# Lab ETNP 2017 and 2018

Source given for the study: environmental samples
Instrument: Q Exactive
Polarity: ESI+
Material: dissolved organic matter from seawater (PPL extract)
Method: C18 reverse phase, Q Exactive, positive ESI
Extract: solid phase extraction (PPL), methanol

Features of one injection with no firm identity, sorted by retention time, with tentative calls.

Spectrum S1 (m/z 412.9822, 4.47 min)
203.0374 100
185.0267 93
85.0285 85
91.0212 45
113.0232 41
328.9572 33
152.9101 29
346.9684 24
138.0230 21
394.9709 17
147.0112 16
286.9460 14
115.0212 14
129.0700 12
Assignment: Likely metal adduct ion.

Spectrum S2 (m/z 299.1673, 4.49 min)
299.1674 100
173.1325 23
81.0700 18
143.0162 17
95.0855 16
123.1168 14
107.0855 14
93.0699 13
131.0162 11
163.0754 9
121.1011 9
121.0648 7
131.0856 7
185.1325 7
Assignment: Ion formula probably C16H27O3S+.
Peaks:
- m/z 81.0700 C6H9+
- m/z 93.0699 C7H9+
- m/z 95.0855 C7H11+
- m/z 107.0855 C8H11+
- m/z 121.0648 C8H9O+
- m/z 123.1168 C9H15+
- m/z 131.0162 C5H7O2S+
- m/z 131.0856 C10H11+
- m/z 143.0162 C6H7O2S+
- m/z 163.0754 C10H11O2+
- m/z 173.1325 C13H17+
- m/z 185.1325 C14H17+
- m/z 299.1674 precursor

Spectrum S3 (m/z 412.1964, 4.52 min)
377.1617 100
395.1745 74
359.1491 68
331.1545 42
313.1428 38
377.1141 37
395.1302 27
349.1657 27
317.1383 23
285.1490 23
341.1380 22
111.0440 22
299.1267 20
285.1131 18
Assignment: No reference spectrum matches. No confident formula. Fragments with one fitting formula: 111.0440 C6H7O2+.

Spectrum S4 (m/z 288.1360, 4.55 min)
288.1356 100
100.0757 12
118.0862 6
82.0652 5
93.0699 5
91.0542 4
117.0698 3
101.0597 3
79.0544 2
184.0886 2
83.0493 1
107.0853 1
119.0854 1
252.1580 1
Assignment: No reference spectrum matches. No confident formula. Fragments with one fitting formula: 119.0854 C9H11+, 118.0862 C5H12NO2+, 117.0698 C9H9+, 107.0853 C8H11+, 101.0597 C5H9O2+, 100.0757 C5H10NO+, 93.0699 C7H9+, 91.0542 C7H7+, 83.0493 C5H7O+, 82.0652 C5H8N+, 79.0544 C6H7+.

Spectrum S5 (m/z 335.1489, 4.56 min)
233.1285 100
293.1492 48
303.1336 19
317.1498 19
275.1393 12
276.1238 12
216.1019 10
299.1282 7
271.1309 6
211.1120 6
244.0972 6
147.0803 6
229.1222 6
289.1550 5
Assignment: Probably not a sample metabolite as such: calcium adduct ion, CaC12H27N2O6+.

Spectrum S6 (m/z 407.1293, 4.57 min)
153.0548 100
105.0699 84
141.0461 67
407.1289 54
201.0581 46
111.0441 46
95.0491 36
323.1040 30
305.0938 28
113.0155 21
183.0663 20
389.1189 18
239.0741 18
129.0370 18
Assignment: Probably not a sample metabolite as such: calcium adduct ion, CaC15H29NO7S+.

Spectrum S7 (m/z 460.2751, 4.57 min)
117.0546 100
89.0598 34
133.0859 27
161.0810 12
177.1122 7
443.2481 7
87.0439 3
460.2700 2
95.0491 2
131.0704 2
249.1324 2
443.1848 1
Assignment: [M+NH4]+ of C19H38O11, probably COC(=O)COCCOCCOCCOCCOCCOCCOCCOCCO. Class: Carboxylic acids and derivatives.
Candidates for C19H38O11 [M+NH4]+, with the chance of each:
- COC(=O)COCCOCCOCCOCCOCCOCCOCCOCCO (0.74)
- O=C(O)CCOCCOCCOCCOCCOCCOCCOCCOCCO (0.05)
- something else (0.21)
Peaks:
- m/z 89.0598 C4H9O2+ (piece *CCOCCO)
- m/z 117.0546 C5H9O3+
- m/z 161.0810 C7H13O4+
- m/z 177.1122 C8H17O4+ (piece *CCOCCOCCOCCO)
- m/z 443.2481 C19H39O11+
- m/z 460.2700 precursor

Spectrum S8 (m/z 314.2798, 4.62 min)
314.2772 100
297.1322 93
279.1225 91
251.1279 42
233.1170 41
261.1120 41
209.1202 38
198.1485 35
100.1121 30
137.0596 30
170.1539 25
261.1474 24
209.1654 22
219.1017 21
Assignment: Ion formula C17H36N3O2+; adduct and structure open. This scan alone may not settle the call.

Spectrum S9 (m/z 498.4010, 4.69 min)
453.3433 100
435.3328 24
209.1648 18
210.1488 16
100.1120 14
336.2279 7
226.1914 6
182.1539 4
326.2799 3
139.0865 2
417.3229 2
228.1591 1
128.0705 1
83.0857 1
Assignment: Ion formula probably C25H56NO8+. This spectrum alone may not be enough to confirm it.
Candidates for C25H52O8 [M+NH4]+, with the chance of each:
- CCCCCCCCCCCOCCOCCOCCOCCOCCOCCOCCO (0.29)
- something else (0.71)
Peaks:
- m/z 210.1488 C12H20NO2+
- m/z 435.3328 C23H47O7+
- m/z 453.3433 C23H49O8+

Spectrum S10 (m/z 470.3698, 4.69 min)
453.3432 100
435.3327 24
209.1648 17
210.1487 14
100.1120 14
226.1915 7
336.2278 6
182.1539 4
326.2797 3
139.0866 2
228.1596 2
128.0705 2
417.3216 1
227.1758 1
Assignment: [M+NH4]+ of C24H44N4O4; best candidate, uncertain: O=C1CCCCC(=O)NCCCCCCNC(=O)CCCCC(=O)NCCCCCCN1. Class: Lactams.
Candidates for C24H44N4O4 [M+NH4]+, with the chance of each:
- O=C1CCCCC(=O)NCCCCCCNC(=O)CCCCC(=O)NCCCCCCN1 (0.68)
- something else (0.32)
Peaks:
- m/z 100.1120 C6H14N+
- m/z 209.1648 C12H21N2O+
- m/z 210.1487 C12H20NO2+
- m/z 226.1915 C12H24N3O+
- m/z 435.3327 C24H43N4O3+
- m/z 453.3432 C24H45N4O4+

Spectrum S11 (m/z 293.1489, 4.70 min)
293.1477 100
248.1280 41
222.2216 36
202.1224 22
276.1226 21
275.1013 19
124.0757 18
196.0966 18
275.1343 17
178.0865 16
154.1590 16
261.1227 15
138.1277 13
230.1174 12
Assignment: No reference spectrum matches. No confident formula. Neutral losses: NH3 to 276.1226, CH4O to 261.1227, CH3NO to 248.1280. Fragments with one fitting formula: 154.1590 C10H20N+, 138.1277 C9H16N+, 124.0757 C7H10NO+.

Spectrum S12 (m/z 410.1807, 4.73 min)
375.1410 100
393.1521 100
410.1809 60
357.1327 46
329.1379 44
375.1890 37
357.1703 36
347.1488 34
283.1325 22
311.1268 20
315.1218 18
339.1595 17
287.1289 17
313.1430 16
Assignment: Likely formula C20H24O8 ([M+NH4]+, ion C20H28NO8+).

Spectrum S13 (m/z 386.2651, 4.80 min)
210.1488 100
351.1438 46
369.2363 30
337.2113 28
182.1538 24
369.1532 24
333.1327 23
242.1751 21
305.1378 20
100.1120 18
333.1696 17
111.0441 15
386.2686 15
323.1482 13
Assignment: Likely formula C19H35N3O5 ([M+H]+, ion C19H36N3O5+).
Peaks:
- m/z 100.1120 C6H14N+
- m/z 111.0441 C6H7O2+
- m/z 182.1538 C11H20NO+
- m/z 210.1488 C12H20NO2+
- m/z 242.1751 C13H24NO3+
- m/z 337.2113 C18H29N2O4+
- m/z 386.2686 precursor

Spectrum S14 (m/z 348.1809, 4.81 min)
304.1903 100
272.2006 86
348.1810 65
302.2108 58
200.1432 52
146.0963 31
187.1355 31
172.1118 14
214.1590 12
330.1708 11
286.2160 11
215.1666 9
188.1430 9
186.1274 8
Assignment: Ion formula probably C19H26NO5+.
Peaks:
- m/z 146.0963 C10H12N+
- m/z 172.1118 C12H14N+
- m/z 186.1274 C13H16N+
- m/z 187.1355 C13H17N+•
- m/z 188.1430 C13H18N+
- m/z 200.1432 C14H18N+
- m/z 214.1590 C15H20N+
- m/z 304.1903 C18H26NO3+
- m/z 330.1708 C19H24NO4+
- m/z 348.1810 precursor

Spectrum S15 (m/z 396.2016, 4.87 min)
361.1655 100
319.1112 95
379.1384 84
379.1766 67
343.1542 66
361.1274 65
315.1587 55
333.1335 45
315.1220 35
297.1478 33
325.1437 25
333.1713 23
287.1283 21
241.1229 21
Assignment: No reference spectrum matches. No confident formula. Neutral losses: H2O + NH3 to 361.1655.

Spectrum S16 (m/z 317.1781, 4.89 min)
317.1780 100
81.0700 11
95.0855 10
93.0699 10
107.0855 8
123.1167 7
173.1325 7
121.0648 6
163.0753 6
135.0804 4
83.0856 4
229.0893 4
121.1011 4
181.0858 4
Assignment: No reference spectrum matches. Formula candidates: C16H29O4S+ 0.45. Fragments with one fitting formula: 173.1325 C13H17+, 123.1167 C9H15+, 107.0855 C8H11+, 95.0855 C7H11+, 93.0699 C7H9+, 83.0856 C6H11+, 81.0700 C6H9+.

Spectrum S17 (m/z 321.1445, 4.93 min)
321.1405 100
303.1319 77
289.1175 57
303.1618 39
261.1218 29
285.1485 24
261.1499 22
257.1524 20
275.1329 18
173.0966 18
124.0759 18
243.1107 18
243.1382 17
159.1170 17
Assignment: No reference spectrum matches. No confident formula. Neutral losses: CH4O to 289.1175. Fragments with one fitting formula: 159.1170 C12H15+, 124.0759 C7H10NO+.

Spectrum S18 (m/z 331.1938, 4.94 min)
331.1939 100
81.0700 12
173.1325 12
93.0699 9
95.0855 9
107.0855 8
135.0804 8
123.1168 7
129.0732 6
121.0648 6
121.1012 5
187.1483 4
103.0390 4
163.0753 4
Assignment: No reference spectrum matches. Formula candidates: C17H31O4S+ 0.66. If right, neutral C17H30O4S, [M+H]+. If C17H31O4S+: fragment formulas: 187.1483 C14H19+, 173.1325 C13H17+, 163.0753 C10H11O2+, 129.0732 C7H13S+, 123.1168 C9H15+, 121.0648 C8H9O+, 107.0855 C8H11+, 103.0390 C4H7O3+, 95.0855 C7H11+, 93.0699 C7H9+, 81.0700 C6H9+.

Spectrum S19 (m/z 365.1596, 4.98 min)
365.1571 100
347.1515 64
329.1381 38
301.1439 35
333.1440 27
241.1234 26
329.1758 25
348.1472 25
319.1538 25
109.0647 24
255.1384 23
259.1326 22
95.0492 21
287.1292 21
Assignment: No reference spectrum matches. No confident formula. Neutral losses: 2 H2O to 329.1381, CH2O2 to 319.1538, CH2O2 + H2O to 301.1439. Fragments with one fitting formula: 109.0647 C7H9O+, 95.0492 C6H7O+.

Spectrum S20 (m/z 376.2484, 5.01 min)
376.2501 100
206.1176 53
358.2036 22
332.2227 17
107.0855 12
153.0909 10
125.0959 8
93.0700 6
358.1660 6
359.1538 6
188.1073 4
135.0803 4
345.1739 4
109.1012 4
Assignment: Ion formula probably C22H34NO4+.
Peaks:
- m/z 93.0700 C7H9+
- m/z 107.0855 C8H11+
- m/z 109.1012 C8H13+
- m/z 125.0959 C8H13O+
- m/z 153.0909 C9H13O2+
- m/z 188.1073 C12H14NO+
- m/z 206.1176 C12H16NO2+
- m/z 332.2227 C20H30NO3+
- m/z 376.2501 precursor

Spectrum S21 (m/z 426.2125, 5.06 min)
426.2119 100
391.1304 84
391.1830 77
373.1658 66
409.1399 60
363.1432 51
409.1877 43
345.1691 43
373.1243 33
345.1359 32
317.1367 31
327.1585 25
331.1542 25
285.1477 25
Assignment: Likely formula C21H28O8 ([M+NH4]+, ion C21H32NO8+).
Peaks:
- m/z 285.1477 C18H21O3+
- m/z 327.1585 C20H23O4+
- m/z 331.1542 C19H23O5+
- m/z 345.1691 C20H25O5+
- m/z 363.1432 C19H23O7+
- m/z 373.1658 C21H25O6+
- m/z 409.1877 C21H29O8+
- m/z 426.2119 precursor

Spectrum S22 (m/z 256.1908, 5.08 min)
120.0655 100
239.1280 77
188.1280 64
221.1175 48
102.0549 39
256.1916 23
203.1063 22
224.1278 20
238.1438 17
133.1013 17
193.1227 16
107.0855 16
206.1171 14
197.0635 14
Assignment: Ion formula probably C14H26NO3+.
Peaks:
- m/z 102.0549 C4H8NO2+
- m/z 107.0855 C8H11+
- m/z 120.0655 C4H10NO3+
- m/z 188.1280 C9H18NO3+
- m/z 193.1227 C12H17O2+
- m/z 256.1916 precursor

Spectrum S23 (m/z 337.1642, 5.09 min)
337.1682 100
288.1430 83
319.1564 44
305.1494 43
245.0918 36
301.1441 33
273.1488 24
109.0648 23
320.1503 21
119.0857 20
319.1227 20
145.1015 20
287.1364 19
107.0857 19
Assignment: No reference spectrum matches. No confident formula. Neutral losses: 2 H2O to 301.1441, CH2O2 + H2O to 273.1488. Fragments with one fitting formula: 119.0857 C9H11+, 109.0648 C7H9O+, 107.0857 C8H11+.

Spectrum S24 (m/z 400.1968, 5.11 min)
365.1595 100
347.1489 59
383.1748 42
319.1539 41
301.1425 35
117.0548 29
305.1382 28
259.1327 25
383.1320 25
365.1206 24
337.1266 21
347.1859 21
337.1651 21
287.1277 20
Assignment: Likely formula C19H26O8 ([M+NH4]+, ion C19H30NO8+). This scan alone may not settle the call.
Peaks:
- m/z 117.0548 C5H9O3+
- m/z 259.1327 C16H19O3+
- m/z 287.1277 C17H19O4+
- m/z 301.1425 C18H21O4+
- m/z 305.1382 C17H21O5+
- m/z 319.1539 C18H23O5+
- m/z 337.1266 C17H21O7+
- m/z 337.1651 C18H25O6+
- m/z 347.1489 C19H23O6+
- m/z 365.1595 C19H25O7+

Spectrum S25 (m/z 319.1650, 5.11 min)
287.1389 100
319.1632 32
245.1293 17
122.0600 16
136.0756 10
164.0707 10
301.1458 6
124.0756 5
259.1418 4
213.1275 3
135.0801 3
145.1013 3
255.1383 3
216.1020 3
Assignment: Likely formula C17H22N2O4 ([M+H]+, ion C17H23N2O4+).
Peaks:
- m/z 122.0600 C7H8NO+
- m/z 124.0756 C7H10NO+
- m/z 136.0756 C8H10NO+
- m/z 164.0707 C9H10NO2+
- m/z 245.1293 C14H17N2O2+
- m/z 287.1389 C16H19N2O3+
- m/z 319.1632 precursor

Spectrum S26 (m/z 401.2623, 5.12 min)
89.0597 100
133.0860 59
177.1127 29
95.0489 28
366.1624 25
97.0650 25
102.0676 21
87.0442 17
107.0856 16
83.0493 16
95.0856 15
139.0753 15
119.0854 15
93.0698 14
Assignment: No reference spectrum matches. No confident formula. Fragments with one fitting formula: 119.0854 C9H11+, 107.0856 C8H11+, 97.0650 C6H9O+, 95.0856 C7H11+, 93.0698 C7H9+, 89.0597 C4H9O2+, 87.0442 C4H7O2+, 83.0493 C5H7O+.

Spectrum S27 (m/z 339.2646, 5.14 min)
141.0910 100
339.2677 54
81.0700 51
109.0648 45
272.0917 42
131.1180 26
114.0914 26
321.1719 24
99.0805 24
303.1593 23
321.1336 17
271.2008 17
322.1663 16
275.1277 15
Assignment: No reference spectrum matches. Formula candidates: C19H35N2O3+ 0.31. Neutral losses: C5H8 to 271.2008. Fragments with one fitting formula: 141.0910 C8H13O2+, 131.1180 C6H15N2O+, 114.0914 C6H12NO+, 109.0648 C7H9O+, 99.0805 C6H11O+, 81.0700 C6H9+.

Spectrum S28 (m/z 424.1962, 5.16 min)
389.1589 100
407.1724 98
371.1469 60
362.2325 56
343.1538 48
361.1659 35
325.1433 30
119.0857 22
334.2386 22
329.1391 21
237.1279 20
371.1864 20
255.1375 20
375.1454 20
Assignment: Likely formula C21H26O8 ([M+NH4]+, ion C21H30NO8+).
Peaks:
- m/z 119.0857 C9H11+
- m/z 255.1375 C17H19O2+
- m/z 325.1433 C20H21O4+
- m/z 329.1391 C19H21O5+
- m/z 343.1538 C20H23O5+
- m/z 361.1659 C20H25O6+
- m/z 375.1454 C20H23O7+
- m/z 389.1589 C21H25O7+

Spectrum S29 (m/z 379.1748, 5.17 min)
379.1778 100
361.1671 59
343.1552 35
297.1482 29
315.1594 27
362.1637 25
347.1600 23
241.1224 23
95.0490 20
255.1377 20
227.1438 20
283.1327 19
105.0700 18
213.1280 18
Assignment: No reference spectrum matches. No confident formula. Neutral losses: CH2O2 + H2O to 315.1594. Fragments with one fitting formula: 105.0700 C8H9+, 95.0490 C6H7O+.
